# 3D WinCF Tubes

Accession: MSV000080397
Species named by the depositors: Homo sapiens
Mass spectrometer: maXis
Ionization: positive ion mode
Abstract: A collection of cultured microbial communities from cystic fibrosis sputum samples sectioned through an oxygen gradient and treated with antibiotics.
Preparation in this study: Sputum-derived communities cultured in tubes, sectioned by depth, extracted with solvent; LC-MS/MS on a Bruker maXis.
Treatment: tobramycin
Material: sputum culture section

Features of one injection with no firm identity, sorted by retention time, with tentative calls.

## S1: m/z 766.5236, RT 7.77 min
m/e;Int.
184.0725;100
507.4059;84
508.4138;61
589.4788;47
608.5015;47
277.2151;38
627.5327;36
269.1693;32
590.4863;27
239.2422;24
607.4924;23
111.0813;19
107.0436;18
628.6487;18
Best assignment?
Precursor loses C6H8O6 to 590.4863. Small ions: 111.0813 C7H11O+. No formula scored well. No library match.

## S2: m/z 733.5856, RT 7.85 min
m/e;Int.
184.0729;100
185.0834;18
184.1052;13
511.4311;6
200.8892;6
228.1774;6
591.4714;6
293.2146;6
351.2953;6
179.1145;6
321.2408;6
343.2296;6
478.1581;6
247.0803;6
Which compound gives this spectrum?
Tentative composition C40H82N2O7P+.
Peak assignments: 591.4714 C33H68O6P+ loss of C7H14N2O; 321.2408 C20H33O3+

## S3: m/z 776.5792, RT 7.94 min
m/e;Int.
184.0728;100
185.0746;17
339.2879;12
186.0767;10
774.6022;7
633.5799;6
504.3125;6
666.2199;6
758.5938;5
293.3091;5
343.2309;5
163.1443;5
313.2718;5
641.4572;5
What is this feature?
Probably PC 34:1;O, C42H82NO9P, as [M+H]+.
Peak assignments: 633.5799 C41H77O4+ loss of CH6NO5P; 339.2879 C21H39O3+; 313.2718 C19H37O3+

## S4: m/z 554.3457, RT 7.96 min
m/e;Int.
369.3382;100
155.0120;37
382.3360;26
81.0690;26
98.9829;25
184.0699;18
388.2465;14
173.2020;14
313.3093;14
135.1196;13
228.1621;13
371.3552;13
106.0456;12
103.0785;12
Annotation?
Tentative composition C26H53NO9P+. Likely class: Glycerophospholipids.
Peak assignments: 369.3382 C23H45O3+ loss of C3H8NO6P; 313.3093 C20H41O2+; 98.9829 H4O4P+; 81.0690 C6H9+

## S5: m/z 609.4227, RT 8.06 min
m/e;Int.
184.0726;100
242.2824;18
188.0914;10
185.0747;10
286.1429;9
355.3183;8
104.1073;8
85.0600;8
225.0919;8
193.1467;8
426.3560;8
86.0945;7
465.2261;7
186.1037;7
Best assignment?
Tentatively the lipid PC 22:1 (C30H58NO8P, [M+NH4]+).
Peak assignments: 426.3560 C25H48NO4+ loss of C5H14NO4P; 355.3183 C22H43O3+; 242.2824 C16H36N+; 225.0919 C15H13O2+; 188.0914 C8H14NO4+; 104.1073 C5H14NO+

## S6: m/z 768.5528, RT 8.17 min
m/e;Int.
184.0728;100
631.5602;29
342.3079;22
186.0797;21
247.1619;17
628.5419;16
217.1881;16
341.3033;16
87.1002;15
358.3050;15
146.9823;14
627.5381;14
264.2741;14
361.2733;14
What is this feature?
Tentative composition C43H79NO8P+. Likely class: Glycerophospholipids.
Peak assignments: 628.5419 C37H75NO4P+ loss of C6H4O4; 627.5381 C41H71O4+ loss of C2H8NO4P; 361.2733 C23H37O3+; 341.3033 C21H41O3+; 146.9823 C4H4O4P+

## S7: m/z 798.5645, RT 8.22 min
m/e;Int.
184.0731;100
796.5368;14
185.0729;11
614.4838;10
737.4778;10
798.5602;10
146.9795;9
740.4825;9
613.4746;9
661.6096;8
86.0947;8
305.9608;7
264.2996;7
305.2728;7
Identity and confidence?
Probably PC 36:4;O, C44H80NO9P, as [M+H]+.
Peak assignments: 798.5602 C44H81NO9P+ (precursor); 740.4825 C40H71NO9P+ loss of C4H10; 661.6096 C43H81O4+ loss of CNO5P; 614.4838 C35H69NO5P+ loss of C9H12O4; 613.4746 C32H70O8P+ loss of C12H11NO; 86.0947 C5H12N+

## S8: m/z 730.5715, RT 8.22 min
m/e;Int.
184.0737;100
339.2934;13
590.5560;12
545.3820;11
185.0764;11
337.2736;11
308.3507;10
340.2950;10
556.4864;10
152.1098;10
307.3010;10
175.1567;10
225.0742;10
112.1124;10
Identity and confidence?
Tentative composition C41H81NO7P+.
Peak assignments: 556.4864 C33H67NO3P+ loss of C8H14O4; 337.2736 C21H37O3+; 307.3010 C21H39O+; 112.1124 C7H14N+
